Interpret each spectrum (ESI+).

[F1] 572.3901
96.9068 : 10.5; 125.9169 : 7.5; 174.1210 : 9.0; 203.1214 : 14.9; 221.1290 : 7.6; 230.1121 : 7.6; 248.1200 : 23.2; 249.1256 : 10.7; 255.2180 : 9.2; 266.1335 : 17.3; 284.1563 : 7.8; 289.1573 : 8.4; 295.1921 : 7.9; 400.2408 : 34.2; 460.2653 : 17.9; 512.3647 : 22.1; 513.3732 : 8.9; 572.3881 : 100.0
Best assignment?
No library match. No confident formula. Retention 9.8 min.

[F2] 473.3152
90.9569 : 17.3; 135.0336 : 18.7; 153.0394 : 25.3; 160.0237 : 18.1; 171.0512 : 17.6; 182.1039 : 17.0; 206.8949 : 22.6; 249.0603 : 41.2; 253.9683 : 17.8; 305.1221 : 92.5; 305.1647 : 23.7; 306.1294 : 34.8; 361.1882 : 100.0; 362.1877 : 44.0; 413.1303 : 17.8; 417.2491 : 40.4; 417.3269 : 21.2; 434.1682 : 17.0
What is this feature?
Ion formula probably C29H46O3P+. This scan alone may not settle the call. Some main peaks are unassigned, so the spectrum may be mixed. Retention 9.8 min.

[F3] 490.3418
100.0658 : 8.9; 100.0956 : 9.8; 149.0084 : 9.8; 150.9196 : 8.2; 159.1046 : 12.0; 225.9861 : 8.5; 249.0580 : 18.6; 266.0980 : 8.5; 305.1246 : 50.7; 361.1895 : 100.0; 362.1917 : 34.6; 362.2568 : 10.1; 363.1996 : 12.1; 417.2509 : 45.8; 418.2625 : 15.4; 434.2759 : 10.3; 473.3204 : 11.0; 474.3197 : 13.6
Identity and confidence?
Ion formula probably C29H49NO3P+. This scan alone may not settle the call. Retention 9.8 min.

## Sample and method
Organism or sample type: Homo sapiens
MS platform: maXis
Sample metadata: material: sputum; method: C18 reversed-phase, positive ESI, maXis qTOF
Dataset: Cross Sectional CF Sputum Samples
Accession: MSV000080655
